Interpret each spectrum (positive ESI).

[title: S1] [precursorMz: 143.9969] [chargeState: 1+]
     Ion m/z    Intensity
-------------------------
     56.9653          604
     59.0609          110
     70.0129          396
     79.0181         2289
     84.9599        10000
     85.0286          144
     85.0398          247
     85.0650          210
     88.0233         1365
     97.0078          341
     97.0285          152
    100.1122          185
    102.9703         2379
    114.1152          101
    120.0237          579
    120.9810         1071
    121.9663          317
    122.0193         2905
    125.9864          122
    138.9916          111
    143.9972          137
Likely inorganic or metal-containing ion. This scan alone may not settle the call. Estimated probability 0.78. RT = 1.8 min

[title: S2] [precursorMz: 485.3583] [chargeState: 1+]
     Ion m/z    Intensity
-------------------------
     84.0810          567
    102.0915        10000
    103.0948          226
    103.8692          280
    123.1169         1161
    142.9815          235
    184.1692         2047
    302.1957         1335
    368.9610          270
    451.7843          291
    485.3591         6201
Likely CC1(C)CC(OC(=O)CCC(=O)OC2CC(C)(C)N(CCO)C(C)(C)C2)CC(C)(C)N1CCO (C26H48N2O6, [M+H]+). Class: Piperidines. Estimated probability 0.72. RT = 1.9 min.
Assigned peaks: 84.0810: C5H10N+ tetrahydropyridinium (piperidine type); 102.0915: C5H12NO+; 123.1169: C9H15+; 184.1692: C11H22NO+; 302.1957: C15H28NO5+; 485.3591: C26H49N2O6+ (precursor)
Ranked candidates for C26H48N2O6 [M+H]+: CC1(C)CC(OC(=O)CCC(=O)OC2CC(C)(C)N(CCO)C(C)(C)C2)CC(C)(C)N1CCO 72%; CCON1C(C)(C)CC(OC(=O)CCC(=O)OC2CC(C)(C)N(OCC)C(C)(C)C2)CC1(C)C 4%; other 24%

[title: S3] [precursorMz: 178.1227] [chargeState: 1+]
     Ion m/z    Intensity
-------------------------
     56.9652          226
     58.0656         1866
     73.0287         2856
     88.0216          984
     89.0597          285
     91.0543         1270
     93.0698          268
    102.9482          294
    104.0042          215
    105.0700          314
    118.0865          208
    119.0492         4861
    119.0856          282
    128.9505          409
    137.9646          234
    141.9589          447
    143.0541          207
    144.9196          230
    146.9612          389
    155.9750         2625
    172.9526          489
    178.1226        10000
Tentatively trimethyl(phenacyl)azanium, C[N+](C)(C)CC(=O)c1ccccc1 (C11H16NO, [M]+). Estimated probability 0.54. RT = 1.9 min.
Assigned peaks: 58.0656: C3H8N+; 91.0543: C7H7+ (C4H9NO lost); 93.0698: C7H9+ (C4H7NO lost); 105.0700: C8H9+ (C3H7NO lost); 119.0492: C8H7O+ (C3H9N lost); 119.0856: C9H11+ (C2H5NO lost); 178.1226: C11H16NO+ (precursor)
Ranked candidates for C11H16NO [M]+: trimethyl(phenacyl)azanium, C[N+](C)(C)CC(=O)c1ccccc1 54%; other 46%

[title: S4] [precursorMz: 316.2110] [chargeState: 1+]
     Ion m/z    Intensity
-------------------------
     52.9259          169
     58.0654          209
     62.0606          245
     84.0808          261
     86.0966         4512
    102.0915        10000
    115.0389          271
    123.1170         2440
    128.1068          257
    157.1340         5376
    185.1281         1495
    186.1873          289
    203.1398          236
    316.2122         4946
C16H30NO5+; most likely C16H29NO5 as [M+H]+. No structure assigned. This scan alone may not settle the call. Estimated probability 0.87. RT = 1.9 min.
Assigned peaks: 86.0966: C5H12N+; 102.0915: C5H12NO+; 123.1170: C9H15+; 316.2122: C16H30NO5+ (precursor)
Ranked candidates for C16H29NO5 [M+H]+: COC(=O)CCC(=O)OCCN1C(C)(C)CC(O)CC1(C)C 40%; C=C(CC(=O)OC)OOCCN1C(C)(C)CC(O)CC1(C)C 5%; other 55%

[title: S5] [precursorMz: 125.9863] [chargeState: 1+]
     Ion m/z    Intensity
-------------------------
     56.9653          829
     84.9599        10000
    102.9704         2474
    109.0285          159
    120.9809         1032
Probably not a sample metabolite as such: calcium adduct ion, CaC3H4NO2+. Estimated probability 0.65. RT = 2.0 min

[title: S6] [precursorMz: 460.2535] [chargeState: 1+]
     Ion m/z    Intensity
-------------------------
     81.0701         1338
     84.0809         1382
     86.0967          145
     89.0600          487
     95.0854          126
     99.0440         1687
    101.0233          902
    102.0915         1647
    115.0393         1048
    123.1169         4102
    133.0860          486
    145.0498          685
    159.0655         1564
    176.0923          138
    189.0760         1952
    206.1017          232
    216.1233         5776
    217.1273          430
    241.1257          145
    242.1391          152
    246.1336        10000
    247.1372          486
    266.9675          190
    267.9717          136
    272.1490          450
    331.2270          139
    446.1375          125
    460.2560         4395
C22H38NO9+; most likely C22H37NO9 as [M+H]+. No structure assigned. Estimated probability 0.86. RT = 2.0 min.
Assigned peaks: 81.0701: C6H9+; 84.0809: C5H10N+; 89.0600: C4H9O2+; 99.0440: C5H7O2+; 101.0233: C4H5O3+; 102.0915: C5H12NO+; 115.0393: C5H7O3+; 123.1169: C9H15+; 133.0860: C6H13O3+; 145.0498: C6H9O4+; 159.0655: C7H11O4+; 189.0760: C8H13O5+; 216.1233: C10H18NO4+; 246.1336: C11H20NO5+; 272.1490: C13H22NO5+; 460.2560: C22H38NO9+ (precursor)
Ranked candidates for C22H37NO9 [M+H]+: COC(=O)CCC(=O)OC1CC(C)(C)N(CCOC(=O)CCC(=O)OCCO)C(C)(C)C1 (in silico) 20%; other 80%

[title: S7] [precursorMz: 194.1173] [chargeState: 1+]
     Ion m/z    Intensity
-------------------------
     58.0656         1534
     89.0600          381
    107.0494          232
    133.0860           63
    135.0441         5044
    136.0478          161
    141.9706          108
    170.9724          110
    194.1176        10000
C11H16NO2+; most likely C11H16NO2 as [M]+. No structure assigned. Estimated probability 0.88. RT = 2.0 min.
Assigned peaks: 58.0656: C3H8N+; 107.0494: C7H7O+ (C4H9NO lost); 135.0441: C8H7O2+ (C3H9N lost); 194.1176: C11H16NO2+ (precursor)
Ranked candidates for C11H16NO2 [M]+: (4-carboxyphenyl)methyl-trimethylazanium, C[N+](C)(C)Cc1ccc(C(=O)O)cc1 57%; (3-carboxyphenyl)methyl-trimethylazanium, C[N+](C)(C)Cc1cccc(C(=O)O)c1 6%; other 37%

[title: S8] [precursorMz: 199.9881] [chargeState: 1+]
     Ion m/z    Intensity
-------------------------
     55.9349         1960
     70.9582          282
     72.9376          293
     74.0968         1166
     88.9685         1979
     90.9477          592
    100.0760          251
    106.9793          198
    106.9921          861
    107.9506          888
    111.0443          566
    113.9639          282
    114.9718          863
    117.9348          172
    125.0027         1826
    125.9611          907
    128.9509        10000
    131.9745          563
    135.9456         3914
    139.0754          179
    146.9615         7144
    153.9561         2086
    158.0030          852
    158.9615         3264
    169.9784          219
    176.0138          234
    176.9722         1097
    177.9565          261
Likely inorganic or metal-containing ion. Estimated probability 0.80. RT = 2.0 min

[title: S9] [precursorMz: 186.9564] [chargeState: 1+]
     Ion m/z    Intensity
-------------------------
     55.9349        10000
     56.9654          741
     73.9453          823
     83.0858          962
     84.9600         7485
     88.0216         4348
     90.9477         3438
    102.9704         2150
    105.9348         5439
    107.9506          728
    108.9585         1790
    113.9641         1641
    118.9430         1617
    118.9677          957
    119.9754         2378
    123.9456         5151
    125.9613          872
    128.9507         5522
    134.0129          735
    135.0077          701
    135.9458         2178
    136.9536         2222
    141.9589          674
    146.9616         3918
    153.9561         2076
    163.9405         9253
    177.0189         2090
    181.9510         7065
Likely inorganic or metal-containing ion. Estimated probability 0.80. RT = 2.0 min

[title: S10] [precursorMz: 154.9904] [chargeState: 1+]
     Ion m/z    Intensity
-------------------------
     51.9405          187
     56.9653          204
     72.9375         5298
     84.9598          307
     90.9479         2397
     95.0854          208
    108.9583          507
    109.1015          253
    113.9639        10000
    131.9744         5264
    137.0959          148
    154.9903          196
Likely inorganic or metal-containing ion. Estimated probability 0.80. RT = 2.1 min

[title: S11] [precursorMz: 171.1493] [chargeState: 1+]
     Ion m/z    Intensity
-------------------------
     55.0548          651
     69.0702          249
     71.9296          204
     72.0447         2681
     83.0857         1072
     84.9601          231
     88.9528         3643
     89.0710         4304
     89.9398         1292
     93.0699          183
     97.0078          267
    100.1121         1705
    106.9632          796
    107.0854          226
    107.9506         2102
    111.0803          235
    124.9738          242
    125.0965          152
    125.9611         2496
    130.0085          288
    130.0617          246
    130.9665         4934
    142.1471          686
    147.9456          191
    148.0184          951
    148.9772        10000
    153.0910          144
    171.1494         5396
Tentative composition C9H19N2O+. Some main peaks are unassigned, so the spectrum may be mixed. RT = 2.1 min

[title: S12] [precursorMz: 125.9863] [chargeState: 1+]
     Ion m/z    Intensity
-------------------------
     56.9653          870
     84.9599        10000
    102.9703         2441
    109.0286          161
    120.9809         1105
Probably not a sample metabolite as such: calcium adduct ion, CaC3H4NO2+. Estimated probability 0.65. RT = 2.1 min

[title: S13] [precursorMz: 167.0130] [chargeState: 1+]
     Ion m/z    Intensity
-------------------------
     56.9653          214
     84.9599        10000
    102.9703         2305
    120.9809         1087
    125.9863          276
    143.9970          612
Likely inorganic or metal-containing ion. Estimated probability 0.80. RT = 2.1 min

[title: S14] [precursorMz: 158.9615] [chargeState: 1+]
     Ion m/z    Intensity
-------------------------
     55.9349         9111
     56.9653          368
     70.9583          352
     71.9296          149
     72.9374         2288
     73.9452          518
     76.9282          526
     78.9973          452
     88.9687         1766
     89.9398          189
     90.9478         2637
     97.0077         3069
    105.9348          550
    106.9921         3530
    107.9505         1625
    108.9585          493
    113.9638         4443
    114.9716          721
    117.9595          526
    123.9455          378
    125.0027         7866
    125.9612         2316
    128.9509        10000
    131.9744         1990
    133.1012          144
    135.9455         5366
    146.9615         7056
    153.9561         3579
Likely inorganic or metal-containing ion. Estimated probability 0.80. RT = 2.2 min

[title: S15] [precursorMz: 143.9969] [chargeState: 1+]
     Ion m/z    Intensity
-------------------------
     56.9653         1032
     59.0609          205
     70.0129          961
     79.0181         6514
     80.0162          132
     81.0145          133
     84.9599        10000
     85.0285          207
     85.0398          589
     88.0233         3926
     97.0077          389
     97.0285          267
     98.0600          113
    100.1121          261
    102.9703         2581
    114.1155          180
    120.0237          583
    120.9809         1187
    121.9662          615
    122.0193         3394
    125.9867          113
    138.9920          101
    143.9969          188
By mass alone: 79.0181 C5H3O+. RT = 2.2 min

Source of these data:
Source given for the study: environmental samples
MS platform: Q Exactive
Preparation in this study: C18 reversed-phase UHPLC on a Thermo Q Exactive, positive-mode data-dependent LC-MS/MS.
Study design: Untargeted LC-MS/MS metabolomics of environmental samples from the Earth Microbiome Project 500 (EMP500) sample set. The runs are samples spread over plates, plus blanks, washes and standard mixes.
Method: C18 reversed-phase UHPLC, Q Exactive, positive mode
Study: EMP 500 Metabolomics
